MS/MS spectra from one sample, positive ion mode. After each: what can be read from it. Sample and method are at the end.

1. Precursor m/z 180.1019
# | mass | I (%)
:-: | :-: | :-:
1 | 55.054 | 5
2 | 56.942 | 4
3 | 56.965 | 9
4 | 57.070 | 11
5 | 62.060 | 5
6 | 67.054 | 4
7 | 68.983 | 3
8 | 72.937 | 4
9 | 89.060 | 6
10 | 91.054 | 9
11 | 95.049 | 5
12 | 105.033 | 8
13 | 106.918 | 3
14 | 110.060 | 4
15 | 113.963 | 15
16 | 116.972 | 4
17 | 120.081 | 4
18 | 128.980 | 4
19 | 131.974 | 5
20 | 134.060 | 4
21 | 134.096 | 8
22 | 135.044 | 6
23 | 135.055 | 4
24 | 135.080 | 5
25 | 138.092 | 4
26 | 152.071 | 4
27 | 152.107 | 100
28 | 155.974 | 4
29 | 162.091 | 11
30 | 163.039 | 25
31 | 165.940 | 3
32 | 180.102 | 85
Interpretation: Likely formula C10H13NO2 ([M+H]+, ion C10H14NO2+). Confidence 0.78. tR 182 s.
Peak formulas, by exact mass: m/z 180.102 precursor; m/z 162.091 C10H12NO+ (H2O lost); m/z 152.107 C9H14NO+ (CO lost); m/z 152.071 C8H10NO2+ (C2H4 lost); m/z 138.092 C8H12NO+ (C2H2O lost); m/z 135.080 C9H11O+ (CH3NO lost); m/z 135.044 C8H7O2+ (C2H7N lost); m/z 134.096 C9H12N+ (CH2O2 lost); m/z 134.060 C8H8NO+ (C2H6O lost); m/z 120.081 C8H10N+ (C2H4O2 lost); m/z 110.060 C6H8NO+ (C4H6O lost); m/z 105.033 C7H5O+ (C3H9NO lost); m/z 95.049 C6H7O+ (C4H7NO lost); m/z 91.054 C7H7+ (C3H7NO2 lost); m/z 62.060 C2H8NO+ (C8H6O lost); m/z 57.070 C4H9+ (C6H5NO2 lost); m/z 55.054 C4H7+ (C6H7NO2 lost)

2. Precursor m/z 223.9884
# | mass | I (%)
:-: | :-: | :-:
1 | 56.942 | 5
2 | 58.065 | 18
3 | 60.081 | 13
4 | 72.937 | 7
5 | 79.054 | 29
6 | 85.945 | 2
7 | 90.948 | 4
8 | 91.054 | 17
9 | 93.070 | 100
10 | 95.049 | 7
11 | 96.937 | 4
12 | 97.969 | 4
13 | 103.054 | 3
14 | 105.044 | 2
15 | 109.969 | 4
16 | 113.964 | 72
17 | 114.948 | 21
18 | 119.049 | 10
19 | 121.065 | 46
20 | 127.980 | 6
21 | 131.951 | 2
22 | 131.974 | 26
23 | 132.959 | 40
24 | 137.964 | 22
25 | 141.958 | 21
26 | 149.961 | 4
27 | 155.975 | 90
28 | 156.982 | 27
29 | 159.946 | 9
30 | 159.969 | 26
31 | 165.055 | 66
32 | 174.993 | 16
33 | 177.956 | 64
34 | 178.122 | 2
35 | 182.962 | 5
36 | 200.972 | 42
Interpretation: Likely inorganic or metal-containing ion. Confidence 0.80. tR 167 s.

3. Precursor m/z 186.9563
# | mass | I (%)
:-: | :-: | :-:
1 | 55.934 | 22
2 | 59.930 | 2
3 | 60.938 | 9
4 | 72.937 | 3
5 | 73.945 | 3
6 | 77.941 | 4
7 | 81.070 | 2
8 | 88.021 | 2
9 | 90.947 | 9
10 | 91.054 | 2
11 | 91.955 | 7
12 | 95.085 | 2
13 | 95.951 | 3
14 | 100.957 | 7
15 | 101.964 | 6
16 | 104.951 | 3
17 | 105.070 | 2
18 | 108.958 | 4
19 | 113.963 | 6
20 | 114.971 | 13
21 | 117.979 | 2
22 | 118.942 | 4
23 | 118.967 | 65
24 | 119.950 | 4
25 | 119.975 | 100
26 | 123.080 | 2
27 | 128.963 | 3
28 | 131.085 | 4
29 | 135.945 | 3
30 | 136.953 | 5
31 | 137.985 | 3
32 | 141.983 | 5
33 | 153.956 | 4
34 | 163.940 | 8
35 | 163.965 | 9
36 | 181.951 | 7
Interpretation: Likely inorganic or metal-containing ion. Confidence 0.80. tR 181 s.

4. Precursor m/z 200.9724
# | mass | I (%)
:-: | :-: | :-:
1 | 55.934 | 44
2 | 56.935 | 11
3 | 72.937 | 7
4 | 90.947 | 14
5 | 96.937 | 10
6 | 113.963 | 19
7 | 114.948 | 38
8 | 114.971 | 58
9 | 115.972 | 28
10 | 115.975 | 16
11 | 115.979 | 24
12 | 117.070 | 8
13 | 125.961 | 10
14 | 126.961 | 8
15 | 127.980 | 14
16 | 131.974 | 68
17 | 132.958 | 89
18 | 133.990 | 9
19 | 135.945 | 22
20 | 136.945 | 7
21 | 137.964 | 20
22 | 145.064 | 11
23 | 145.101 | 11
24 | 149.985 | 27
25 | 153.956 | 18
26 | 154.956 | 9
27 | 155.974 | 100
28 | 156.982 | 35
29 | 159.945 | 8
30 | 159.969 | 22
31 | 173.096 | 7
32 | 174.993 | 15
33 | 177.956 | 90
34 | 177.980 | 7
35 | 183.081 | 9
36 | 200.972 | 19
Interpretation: Likely inorganic or metal-containing ion. Confidence 0.80. tR 169 s.

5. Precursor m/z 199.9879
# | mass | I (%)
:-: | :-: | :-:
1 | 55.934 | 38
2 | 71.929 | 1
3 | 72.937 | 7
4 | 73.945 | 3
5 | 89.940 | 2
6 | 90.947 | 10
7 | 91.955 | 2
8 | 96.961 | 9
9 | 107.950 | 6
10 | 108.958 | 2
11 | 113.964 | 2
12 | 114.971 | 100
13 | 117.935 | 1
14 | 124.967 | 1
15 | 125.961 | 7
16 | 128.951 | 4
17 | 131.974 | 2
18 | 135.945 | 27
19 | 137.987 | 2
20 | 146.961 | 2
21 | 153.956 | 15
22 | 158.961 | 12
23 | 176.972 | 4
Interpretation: Likely inorganic or metal-containing ion. Confidence 0.80. tR 189 s.

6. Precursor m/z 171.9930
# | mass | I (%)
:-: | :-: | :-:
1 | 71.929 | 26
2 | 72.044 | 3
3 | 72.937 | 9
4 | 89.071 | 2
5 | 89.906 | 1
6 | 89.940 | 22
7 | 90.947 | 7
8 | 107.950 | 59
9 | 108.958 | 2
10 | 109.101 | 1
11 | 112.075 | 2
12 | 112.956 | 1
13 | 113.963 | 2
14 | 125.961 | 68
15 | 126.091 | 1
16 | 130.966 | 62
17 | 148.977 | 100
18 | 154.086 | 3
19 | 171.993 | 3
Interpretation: Likely inorganic or metal-containing ion. Confidence 0.80. tR 194 s.

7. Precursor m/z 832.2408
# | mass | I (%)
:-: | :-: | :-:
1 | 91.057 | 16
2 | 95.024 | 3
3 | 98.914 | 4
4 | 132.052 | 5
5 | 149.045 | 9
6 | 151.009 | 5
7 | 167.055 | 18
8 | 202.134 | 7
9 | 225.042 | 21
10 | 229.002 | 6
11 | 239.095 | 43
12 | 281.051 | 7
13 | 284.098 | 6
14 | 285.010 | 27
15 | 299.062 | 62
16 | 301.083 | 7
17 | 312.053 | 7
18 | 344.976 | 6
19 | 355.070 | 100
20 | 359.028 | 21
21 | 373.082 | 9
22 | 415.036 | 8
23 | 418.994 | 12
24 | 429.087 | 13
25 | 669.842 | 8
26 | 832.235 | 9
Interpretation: Likely siloxane background ion. Confidence 0.95. tR 169 s.

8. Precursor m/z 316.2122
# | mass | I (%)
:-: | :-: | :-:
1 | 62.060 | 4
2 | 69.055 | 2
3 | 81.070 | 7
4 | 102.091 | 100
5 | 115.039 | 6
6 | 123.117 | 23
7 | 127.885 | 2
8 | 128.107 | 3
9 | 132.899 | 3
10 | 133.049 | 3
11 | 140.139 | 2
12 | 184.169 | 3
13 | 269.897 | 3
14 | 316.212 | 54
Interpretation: Likely formula C16H29NO5 ([M+H]+, ion C16H30NO5+). Confidence 0.90. tR 173 s.
Chance of each structure for C16H29NO5 [M+H]+: COC(=O)CCC(=O)OCCN1C(C)(C)CC(O)CC1(C)C, p=11%; CC1(C)CC(OC(=O)CCCC(=O)O)CC(C)(C)N1CCO (in silico), p=3%; COC(=O)CCC(=O)OC1CC(C)(C)N(CCO)C(C)(C)C1 (in silico), p=3%; other, p=83%
Peak formulas, by exact mass: m/z 316.212 precursor; m/z 123.117 C9H15+ (C7H15NO5 lost); m/z 115.039 C5H7O3+; m/z 102.091 C5H12NO+; m/z 81.070 C6H9+; m/z 62.060 C2H8NO+

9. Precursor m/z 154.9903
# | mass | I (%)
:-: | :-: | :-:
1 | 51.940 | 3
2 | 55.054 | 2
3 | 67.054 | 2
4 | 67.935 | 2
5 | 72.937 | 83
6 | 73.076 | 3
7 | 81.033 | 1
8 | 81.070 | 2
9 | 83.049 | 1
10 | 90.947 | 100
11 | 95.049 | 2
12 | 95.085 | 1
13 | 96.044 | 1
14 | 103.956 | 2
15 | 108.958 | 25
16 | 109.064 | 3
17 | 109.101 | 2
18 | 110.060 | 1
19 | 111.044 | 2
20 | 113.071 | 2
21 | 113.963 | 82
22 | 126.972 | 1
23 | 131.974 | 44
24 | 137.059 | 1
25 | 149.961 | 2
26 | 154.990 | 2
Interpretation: Likely inorganic or metal-containing ion. Confidence 0.80. tR 180 s.

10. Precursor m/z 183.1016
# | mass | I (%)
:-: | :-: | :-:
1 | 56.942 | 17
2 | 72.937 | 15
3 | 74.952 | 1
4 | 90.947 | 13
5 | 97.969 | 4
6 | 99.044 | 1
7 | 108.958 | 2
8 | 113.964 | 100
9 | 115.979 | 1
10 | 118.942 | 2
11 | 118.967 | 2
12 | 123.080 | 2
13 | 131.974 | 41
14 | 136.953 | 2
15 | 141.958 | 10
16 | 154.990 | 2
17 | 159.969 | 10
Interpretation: Likely inorganic or metal-containing ion. Confidence 0.80. tR 184 s.

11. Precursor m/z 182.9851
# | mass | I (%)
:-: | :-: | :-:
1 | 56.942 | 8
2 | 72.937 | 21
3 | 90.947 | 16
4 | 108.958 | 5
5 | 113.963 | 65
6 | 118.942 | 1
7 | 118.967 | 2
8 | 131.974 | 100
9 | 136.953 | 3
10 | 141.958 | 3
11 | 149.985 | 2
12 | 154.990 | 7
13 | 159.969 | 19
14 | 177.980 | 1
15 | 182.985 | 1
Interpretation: Likely inorganic or metal-containing ion. Confidence 0.80. tR 167 s.

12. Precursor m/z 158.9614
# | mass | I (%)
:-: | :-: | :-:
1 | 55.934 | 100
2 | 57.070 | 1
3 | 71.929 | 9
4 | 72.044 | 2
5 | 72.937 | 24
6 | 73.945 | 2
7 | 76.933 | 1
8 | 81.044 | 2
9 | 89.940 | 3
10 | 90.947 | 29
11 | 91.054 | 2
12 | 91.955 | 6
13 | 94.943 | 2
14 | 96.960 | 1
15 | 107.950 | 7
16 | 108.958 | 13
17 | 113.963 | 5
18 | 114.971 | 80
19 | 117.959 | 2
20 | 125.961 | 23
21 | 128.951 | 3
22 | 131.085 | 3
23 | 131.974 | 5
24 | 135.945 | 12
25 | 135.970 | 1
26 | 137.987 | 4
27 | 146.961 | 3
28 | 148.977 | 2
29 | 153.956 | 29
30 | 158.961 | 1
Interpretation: Likely inorganic or metal-containing ion. Confidence 0.80. tR 165 s.

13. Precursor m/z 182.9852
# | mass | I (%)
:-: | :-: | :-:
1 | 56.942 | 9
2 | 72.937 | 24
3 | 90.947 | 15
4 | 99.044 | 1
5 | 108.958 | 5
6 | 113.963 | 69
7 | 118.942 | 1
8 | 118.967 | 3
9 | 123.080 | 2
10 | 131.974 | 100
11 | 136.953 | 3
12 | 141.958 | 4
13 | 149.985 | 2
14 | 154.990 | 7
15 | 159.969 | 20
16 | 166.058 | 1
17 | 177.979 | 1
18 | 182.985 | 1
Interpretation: Likely inorganic or metal-containing ion. Confidence 0.80. tR 191 s.

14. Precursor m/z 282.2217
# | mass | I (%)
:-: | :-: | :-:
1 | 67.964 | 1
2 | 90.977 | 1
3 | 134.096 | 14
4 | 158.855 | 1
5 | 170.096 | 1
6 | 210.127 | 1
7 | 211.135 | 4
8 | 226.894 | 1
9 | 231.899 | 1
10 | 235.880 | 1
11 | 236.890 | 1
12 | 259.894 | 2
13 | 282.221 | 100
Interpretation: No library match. Tentative formulas, best first: C20H28N+ 0.85. Top candidate: [M+H]+ of C20H27N. If C20H28N+: main product ions: 210.127 C15H16N+, 170.096 C12H12N+, 134.096 C9H12N+. tR 169 s.

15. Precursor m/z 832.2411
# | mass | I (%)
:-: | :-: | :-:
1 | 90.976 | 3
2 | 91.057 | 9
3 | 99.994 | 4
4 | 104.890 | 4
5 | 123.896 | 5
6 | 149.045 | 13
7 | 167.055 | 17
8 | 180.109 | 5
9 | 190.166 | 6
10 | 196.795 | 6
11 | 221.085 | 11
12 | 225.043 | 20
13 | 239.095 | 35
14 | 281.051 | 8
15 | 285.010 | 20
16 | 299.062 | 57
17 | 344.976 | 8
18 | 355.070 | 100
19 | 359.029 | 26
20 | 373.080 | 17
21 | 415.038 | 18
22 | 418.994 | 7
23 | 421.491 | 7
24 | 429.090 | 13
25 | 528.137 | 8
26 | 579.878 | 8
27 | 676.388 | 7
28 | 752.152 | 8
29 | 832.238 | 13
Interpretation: Likely siloxane background ion. Confidence 0.95. tR 189 s.

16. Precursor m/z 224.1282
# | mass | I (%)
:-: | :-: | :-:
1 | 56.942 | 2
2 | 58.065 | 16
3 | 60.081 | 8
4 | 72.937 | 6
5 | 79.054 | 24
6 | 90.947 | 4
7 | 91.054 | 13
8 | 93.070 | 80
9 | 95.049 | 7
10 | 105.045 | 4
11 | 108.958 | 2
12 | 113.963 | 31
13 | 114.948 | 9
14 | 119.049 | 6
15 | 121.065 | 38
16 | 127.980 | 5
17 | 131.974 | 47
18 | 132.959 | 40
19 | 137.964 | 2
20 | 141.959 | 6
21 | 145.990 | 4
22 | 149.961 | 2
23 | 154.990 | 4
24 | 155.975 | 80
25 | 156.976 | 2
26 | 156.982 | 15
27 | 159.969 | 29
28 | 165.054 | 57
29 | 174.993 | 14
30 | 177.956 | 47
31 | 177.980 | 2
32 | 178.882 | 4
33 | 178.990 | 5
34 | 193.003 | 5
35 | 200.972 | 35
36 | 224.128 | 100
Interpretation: Composition C12H18NO3+; not identified further. Some main peaks are unassigned, so the spectrum may be mixed. tR 177 s.

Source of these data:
MS platform: Orbitrap Fusion Lumos
Sample: run type: blank; method: positive mode, MS2, Orbitrap Fusion Lumos
Project: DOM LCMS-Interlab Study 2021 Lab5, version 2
